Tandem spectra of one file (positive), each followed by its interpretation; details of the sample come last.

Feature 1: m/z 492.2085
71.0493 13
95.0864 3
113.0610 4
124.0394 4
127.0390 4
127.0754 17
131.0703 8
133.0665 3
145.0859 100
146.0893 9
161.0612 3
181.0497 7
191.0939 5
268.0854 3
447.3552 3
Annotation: C21H34NO12+; most likely C21H30O12 as [M+NH4]+. No structure assigned. This scan alone may not settle the call. Estimated probability 0.86. RT = 2.7 min.
Peaks:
  71.0493 C4H7O+
  113.0610 C6H9O2+
  127.0390 C6H7O3+
  127.0754 C7H11O2+
  131.0703 C6H11O3+
  145.0859 C7H13O3+
  181.0497 C9H9O4+

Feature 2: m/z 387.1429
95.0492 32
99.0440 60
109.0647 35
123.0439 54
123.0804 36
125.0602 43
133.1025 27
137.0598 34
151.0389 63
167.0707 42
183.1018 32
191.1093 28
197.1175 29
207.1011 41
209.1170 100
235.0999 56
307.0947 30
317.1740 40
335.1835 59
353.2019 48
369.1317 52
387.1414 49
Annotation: Losses from the precursor: H2O to 369.1317. Tentative formulas, best first: C16H28NaO7S+ (score 0.14, explains 84%). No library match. RT = 2.7 min

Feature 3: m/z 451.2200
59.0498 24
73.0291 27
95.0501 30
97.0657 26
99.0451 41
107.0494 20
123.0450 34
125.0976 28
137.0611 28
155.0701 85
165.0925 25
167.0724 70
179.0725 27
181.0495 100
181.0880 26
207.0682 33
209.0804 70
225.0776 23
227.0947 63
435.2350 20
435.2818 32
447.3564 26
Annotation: Fragments with one fitting formula: 73.0291 C3H5O2+, 59.0498 C3H7O+. Tentative formulas, best first: C26H31N2O5+ (score 0.08, explains 91%). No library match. RT = 2.8 min

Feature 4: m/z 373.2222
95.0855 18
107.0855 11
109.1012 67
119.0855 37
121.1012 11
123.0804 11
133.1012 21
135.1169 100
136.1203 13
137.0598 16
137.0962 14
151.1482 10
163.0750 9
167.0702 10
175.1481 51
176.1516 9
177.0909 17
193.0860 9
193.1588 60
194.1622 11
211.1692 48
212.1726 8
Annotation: C19H33O7+; most likely C19H32O7 as [M+H]+. No structure assigned. Likely class: Fatty Acyls. Estimated probability 0.97. RT = 2.6 min.
Peaks:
  95.0855 C7H11+
  107.0855 C8H11+
  109.1012 C8H13+
  119.0855 C9H11+
  121.1012 C9H13+
  133.1012 C10H13+
  135.1169 C10H15+
  137.0598 C8H9O2+
  137.0962 C9H13O+
  151.1482 C11H19+
  163.0750 C10H11O2+
  167.0702 C9H11O3+
  175.1481 C13H19+
  177.0909 C11H13O2+
  193.0860 C11H13O3+
  193.1588 C13H21O+
  211.1692 C13H23O2+
Candidates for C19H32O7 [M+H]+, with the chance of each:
  CC1=CC(=O)CC(C)(C)C1CCC(C)OC1OC(CO)C(O)C(O)C1O 0.12
  something else 0.88

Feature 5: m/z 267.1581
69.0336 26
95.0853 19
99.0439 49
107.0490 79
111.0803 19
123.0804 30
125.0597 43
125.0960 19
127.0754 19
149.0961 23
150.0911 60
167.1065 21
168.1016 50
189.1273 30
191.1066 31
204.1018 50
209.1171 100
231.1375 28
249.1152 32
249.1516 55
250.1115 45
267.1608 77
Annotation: C15H23O4+; most likely C15H22O4 as [M+H]+. No structure assigned. Estimated probability 0.77. RT = 2.8 min.
Peaks:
  69.0336 C4H5O+
  95.0853 C7H11+
  99.0439 C5H7O2+
  107.0490 C7H7O+
  111.0803 C7H11O+
  125.0597 C7H9O2+
  127.0754 C7H11O2+
  149.0961 C10H13O+
  167.1065 C10H15O2+
  189.1273 C13H17O+
  191.1066 C12H15O2+
  209.1171 C12H17O3+
  231.1375 C15H19O2+
  267.1608 precursor

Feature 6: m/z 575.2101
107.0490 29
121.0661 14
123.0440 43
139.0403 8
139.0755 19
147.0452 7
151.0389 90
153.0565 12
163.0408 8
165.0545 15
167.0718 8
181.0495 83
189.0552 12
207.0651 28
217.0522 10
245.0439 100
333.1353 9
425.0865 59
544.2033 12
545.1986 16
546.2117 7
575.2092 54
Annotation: Best ion formula, uncertain: C27H36NaO12+. Estimated probability 0.59. RT = 2.7 min.
Peaks:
  107.0490 C7H7O+
  121.0661 C8H9O+
  123.0440 C7H7O2+
  139.0403 C7H7O3+
  139.0755 C8H11O2+
  147.0452 C9H7O2+
  151.0389 C8H7O3+
  165.0545 C9H9O3+
  167.0718 C9H11O3+
  181.0495 C9H9O4+
  189.0552 C11H9O3+
  207.0651 C11H11O4+
  333.1353 C18H21O6+
  545.1986 C26H34NaO11+
  575.2092 precursor

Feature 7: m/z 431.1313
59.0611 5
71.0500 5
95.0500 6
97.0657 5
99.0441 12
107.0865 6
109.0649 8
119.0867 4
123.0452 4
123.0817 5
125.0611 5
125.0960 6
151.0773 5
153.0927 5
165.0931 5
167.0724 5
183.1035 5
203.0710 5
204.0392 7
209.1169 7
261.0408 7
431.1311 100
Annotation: Fragments with one fitting formula: 125.0611 C7H9O2+, 107.0865 C8H11+, 59.0611 C2H7N2+. No formula scored well. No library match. RT = 2.6 min

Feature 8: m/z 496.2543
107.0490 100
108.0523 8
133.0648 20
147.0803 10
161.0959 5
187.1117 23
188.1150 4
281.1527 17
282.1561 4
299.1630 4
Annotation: Tentatively OCC1OC(OC(CCc2ccc(O)cc2)CC(O)CCc2ccc(O)cc2)C(O)C(O)C1O or a related isomer (C25H34O9, [M+NH4]+). Estimated probability 0.52. RT = 2.7 min.
Peaks:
  107.0490 C7H7O+
  133.0648 C9H9O+
  147.0803 C10H11O+
  161.0959 C11H13O+
  187.1117 C13H15O+
Candidates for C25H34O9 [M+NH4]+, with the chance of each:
  OCC1OC(OC(CCc2ccc(O)cc2)CC(O)CCc2ccc(O)cc2)C(O)C(O)C1O 0.52
  OCC1OC(OC(CCc2ccc(O)cc2)C(O)CCCc2ccc(O)cc2)C(O)C(O)C1O 0.06
  something else 0.42

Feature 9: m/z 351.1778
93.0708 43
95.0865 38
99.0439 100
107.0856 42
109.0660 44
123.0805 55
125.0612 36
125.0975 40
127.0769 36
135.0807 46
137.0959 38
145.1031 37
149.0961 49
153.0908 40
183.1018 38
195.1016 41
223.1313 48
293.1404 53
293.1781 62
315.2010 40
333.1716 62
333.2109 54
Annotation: Losses from the precursor: HCl to 315.2010. Fragments with one fitting formula: 127.0769 C7H11O2+, 125.0612 C7H9O2+, 109.0660 C7H9O+, 95.0865 C7H11+, 93.0708 C7H9+. No formula scored well. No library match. RT = 2.7 min

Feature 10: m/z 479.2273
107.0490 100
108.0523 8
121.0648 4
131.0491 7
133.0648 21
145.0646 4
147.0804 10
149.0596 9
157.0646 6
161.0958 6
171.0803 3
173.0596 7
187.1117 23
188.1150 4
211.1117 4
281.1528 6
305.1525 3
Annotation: Tentatively OCC1OC(OC(CCc2ccc(O)cc2)CC(O)CCc2ccc(O)cc2)C(O)C(O)C1O or a related isomer (C25H34O9, [M+H]+). Estimated probability 0.59. RT = 2.7 min.
Peaks:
  107.0490 C7H7O+
  131.0491 C9H7O+
  133.0648 C9H9O+
  145.0646 C10H9O+
  147.0804 C10H11O+
  149.0596 C9H9O2+
  157.0646 C11H9O+
  161.0958 C11H13O+
  173.0596 C11H9O2+
  187.1117 C13H15O+
  281.1528 C19H21O2+
Candidates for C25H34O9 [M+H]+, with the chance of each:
  OCC1OC(OC(CCc2ccc(O)cc2)CC(O)CCc2ccc(O)cc2)C(O)C(O)C1O 0.59
  OCC1OC(OC(CCCCc2ccc(O)c(O)c2)CCc2ccc(O)cc2)C(O)C(O)C1O 0.05
  something else 0.36

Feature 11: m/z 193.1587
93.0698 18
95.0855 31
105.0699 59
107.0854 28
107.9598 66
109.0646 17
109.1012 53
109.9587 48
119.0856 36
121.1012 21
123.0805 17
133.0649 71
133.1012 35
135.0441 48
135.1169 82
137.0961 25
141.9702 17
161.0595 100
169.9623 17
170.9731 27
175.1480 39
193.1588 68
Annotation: Ion formula C13H21O+; adduct and structure open. Estimated probability 1.00. RT = 2.7 min.
Peaks:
  93.0698 C7H9+
  95.0855 C7H11+
  105.0699 C8H9+
  107.0854 C8H11+
  109.0646 C7H9O+
  109.1012 C8H13+
  119.0856 C9H11+
  121.1012 C9H13+
  133.1012 C10H13+
  135.1169 C10H15+
  137.0961 C9H13O+
  175.1480 C13H19+
  193.1588 precursor

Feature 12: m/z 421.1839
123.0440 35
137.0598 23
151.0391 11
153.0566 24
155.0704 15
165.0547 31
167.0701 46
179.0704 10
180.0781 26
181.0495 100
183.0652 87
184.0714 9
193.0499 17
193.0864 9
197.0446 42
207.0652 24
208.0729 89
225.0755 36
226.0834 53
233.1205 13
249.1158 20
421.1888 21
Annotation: C22H29O8+; most likely C22H28O8 as [M+H]+. No structure assigned. This scan alone may not settle the call. Estimated probability 0.78. RT = 2.7 min.
Peaks:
  123.0440 C7H7O2+
  137.0598 C8H9O2+
  151.0391 C8H7O3+
  155.0704 C8H11O3+
  165.0547 C9H9O3+
  167.0701 C9H11O3+
  179.0704 C10H11O3+
  181.0495 C9H9O4+
  183.0652 C9H11O4+
  193.0499 C10H9O4+
  193.0864 C11H13O3+
  197.0446 C9H9O5+
  207.0652 C11H11O4+
  225.0755 C11H13O5+
  421.1888 precursor

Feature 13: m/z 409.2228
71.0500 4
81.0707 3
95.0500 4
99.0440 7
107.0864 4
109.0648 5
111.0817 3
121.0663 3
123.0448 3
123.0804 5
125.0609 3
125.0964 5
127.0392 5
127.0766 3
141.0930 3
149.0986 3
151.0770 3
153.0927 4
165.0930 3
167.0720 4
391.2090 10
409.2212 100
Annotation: C20H34NaO7+; most likely C20H34O7 as [M+Na]+. No structure assigned. Estimated probability 0.86. RT = 2.7 min.
Peaks:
  71.0500 C4H7O+
  81.0707 C6H9+
  95.0500 C6H7O+
  99.0440 C5H7O2+
  107.0864 C8H11+
  109.0648 C7H9O+
  111.0817 C7H11O+
  121.0663 C8H9O+
  123.0448 C7H7O2+
  125.0609 C7H9O2+
  127.0392 C6H7O3+
  127.0766 C7H11O2+
  391.2090 C20H32NaO6+
  409.2212 precursor

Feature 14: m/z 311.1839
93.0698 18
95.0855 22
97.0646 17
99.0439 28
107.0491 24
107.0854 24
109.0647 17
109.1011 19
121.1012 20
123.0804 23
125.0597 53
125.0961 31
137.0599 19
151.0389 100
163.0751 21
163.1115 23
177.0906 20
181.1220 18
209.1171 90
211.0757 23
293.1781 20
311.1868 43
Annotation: Best ion formula, uncertain: C17H27O5+. Estimated probability 0.63. RT = 2.7 min.
Peaks:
  93.0698 C7H9+
  95.0855 C7H11+
  97.0646 C6H9O+
  99.0439 C5H7O2+
  107.0491 C7H7O+
  107.0854 C8H11+
  109.0647 C7H9O+
  109.1011 C8H13+
  121.1012 C9H13+
  125.0597 C7H9O2+
  137.0599 C8H9O2+
  151.0389 C8H7O3+
  163.0751 C10H11O2+
  163.1115 C11H15O+
  177.0906 C11H13O2+
  181.1220 C11H17O2+
  209.1171 C12H17O3+
  311.1868 precursor

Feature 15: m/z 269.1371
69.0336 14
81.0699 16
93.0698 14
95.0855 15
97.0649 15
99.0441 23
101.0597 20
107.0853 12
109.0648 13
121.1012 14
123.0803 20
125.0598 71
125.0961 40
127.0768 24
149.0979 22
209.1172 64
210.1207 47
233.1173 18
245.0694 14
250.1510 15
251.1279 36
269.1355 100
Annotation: C14H21O5+; most likely C14H20O5 as [M+H]+. No structure assigned. Estimated probability 0.84. RT = 2.6 min.
Peaks:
  69.0336 C4H5O+
  81.0699 C6H9+
  93.0698 C7H9+
  95.0855 C7H11+
  97.0649 C6H9O+
  99.0441 C5H7O2+
  101.0597 C5H9O2+
  107.0853 C8H11+
  109.0648 C7H9O+
  121.1012 C9H13+
  125.0598 C7H9O2+
  127.0768 C7H11O2+
  209.1172 C12H17O3+
  233.1173 C14H17O3+
  251.1279 C14H19O4+
  269.1355 precursor

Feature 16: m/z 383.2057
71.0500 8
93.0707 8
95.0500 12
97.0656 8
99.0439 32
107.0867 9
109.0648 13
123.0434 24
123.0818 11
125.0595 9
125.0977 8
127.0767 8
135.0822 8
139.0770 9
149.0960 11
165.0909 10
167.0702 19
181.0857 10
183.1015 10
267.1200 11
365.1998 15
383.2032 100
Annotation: Best ion formula, uncertain: C18H32NaO7+. The call may need more than this one scan. Estimated probability 0.57. RT = 2.7 min.
Peaks:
  71.0500 C4H7O+
  93.0707 C7H9+
  95.0500 C6H7O+
  97.0656 C6H9O+
  99.0439 C5H7O2+
  107.0867 C8H11+
  109.0648 C7H9O+
  123.0434 C7H7O2+
  125.0595 C7H9O2+
  127.0767 C7H11O2+
  149.0960 C10H13O+
  165.0909 C10H13O2+
  167.0702 C9H11O3+
  181.0857 C10H13O3+
  183.1015 C10H15O3+
  267.1200 C12H20NaO5+
  383.2032 precursor
Candidates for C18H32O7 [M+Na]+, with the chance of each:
  Tributyl citrate, CCCCOC(=O)CC(O)(CC(=O)OCCCC)C(=O)OCCCC 0.43
  something else 0.57

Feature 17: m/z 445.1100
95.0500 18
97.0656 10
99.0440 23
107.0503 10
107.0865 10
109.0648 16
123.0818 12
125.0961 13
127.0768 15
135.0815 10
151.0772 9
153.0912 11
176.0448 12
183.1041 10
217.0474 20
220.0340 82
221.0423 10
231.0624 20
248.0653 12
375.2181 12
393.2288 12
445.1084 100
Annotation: C20H22NaO10+; most likely C20H22O10 as [M+Na]+. No structure assigned. This scan alone may not settle the call. Estimated probability 0.92. RT = 2.7 min.
Peaks:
  95.0500 C6H7O+
  97.0656 C6H9O+
  99.0440 C5H7O2+
  107.0503 C7H7O+
  107.0865 C8H11+
  109.0648 C7H9O+
  127.0768 C7H11O2+
  135.0815 C9H11O+
  153.0912 C9H13O2+
  231.0624 C11H12NaO4+
  445.1084 precursor
Candidates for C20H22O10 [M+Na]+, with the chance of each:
  COc1cc(C(=O)C(CO)Oc2c(OC)cc(C(=O)O)cc2OC)cc(OC)c1O 0.44
  something else 0.56

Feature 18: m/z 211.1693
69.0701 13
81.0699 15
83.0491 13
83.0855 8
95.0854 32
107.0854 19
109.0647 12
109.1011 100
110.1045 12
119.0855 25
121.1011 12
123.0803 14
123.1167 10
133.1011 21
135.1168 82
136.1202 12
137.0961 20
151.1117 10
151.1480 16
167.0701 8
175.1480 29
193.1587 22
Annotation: C13H23O2+; most likely C13H22O2 as [M+H]+. No structure assigned. Estimated probability 0.83. RT = 2.7 min.
Peaks:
  69.0701 C5H9+
  81.0699 C6H9+
  83.0491 C5H7O+
  83.0855 C6H11+
  95.0854 C7H11+
  107.0854 C8H11+
  109.0647 C7H9O+
  109.1011 C8H13+
  121.1011 C9H13+
  123.1167 C9H15+
  133.1011 C10H13+
  135.1168 C10H15+
  137.0961 C9H13O+
  151.1117 C10H15O+
  151.1480 C11H19+
  175.1480 C13H19+
  193.1587 C13H21O+

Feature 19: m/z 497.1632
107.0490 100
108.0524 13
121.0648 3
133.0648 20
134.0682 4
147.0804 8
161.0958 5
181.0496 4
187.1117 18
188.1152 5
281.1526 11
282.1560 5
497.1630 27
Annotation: C21H30NaO12+; most likely C21H30O12 as [M+Na]+. No structure assigned. This scan alone may not settle the call. Estimated probability 0.92. RT = 2.7 min.
Peaks:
  107.0490 C7H7O+
  133.0648 C9H9O+
  147.0804 C10H11O+
  161.0958 C11H13O+
  187.1117 C13H15O+
  497.1630 precursor

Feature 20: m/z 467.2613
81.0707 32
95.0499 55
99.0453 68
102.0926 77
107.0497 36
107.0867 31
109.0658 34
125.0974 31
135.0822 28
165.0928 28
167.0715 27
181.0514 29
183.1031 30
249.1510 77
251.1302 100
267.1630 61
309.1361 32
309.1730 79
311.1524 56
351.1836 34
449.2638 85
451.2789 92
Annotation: Fragments with one fitting formula: 107.0867 C8H11+, 102.0926 C5H12NO+, 99.0453 C5H7O2+, 81.0707 C6H9+. No formula scored well. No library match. RT = 2.8 min

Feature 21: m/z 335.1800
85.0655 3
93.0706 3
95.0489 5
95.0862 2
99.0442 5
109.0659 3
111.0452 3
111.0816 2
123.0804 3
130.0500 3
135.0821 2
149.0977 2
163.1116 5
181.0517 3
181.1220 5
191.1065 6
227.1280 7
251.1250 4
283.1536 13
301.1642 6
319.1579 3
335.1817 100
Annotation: C17H28NaO5+; most likely C17H28O5 as [M+Na]+. No structure assigned. This scan alone may not settle the call. Estimated probability 0.73. RT = 2.8 min.
Peaks:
  85.0655 C5H9O+
  93.0706 C7H9+
  95.0489 C6H7O+
  95.0862 C7H11+
  99.0442 C5H7O2+
  109.0659 C7H9O+
  111.0452 C6H7O2+
  111.0816 C7H11O+
  149.0977 C10H13O+
  163.1116 C11H15O+
  181.1220 C11H17O2+
  191.1065 C12H15O2+
  227.1280 C12H19O4+
  251.1250 C12H20NaO4+
  335.1817 precursor

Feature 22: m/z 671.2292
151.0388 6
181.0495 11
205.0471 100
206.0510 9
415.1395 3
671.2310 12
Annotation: Tentative formulas, best first: C27H44O17P+ (score 0.22, explains 97%). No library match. RT = 2.8 min

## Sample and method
Organism or sample type: Homo sapiens
MS platform: Q Exactive
Study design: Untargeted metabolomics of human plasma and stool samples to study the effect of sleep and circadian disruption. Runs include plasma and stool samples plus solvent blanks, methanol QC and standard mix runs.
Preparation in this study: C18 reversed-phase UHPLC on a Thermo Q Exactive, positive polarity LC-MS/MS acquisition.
Method: C18 RP-UHPLC, positive mode, Q Exactive
Material: feces
Project: ONR HumanStudy
Repository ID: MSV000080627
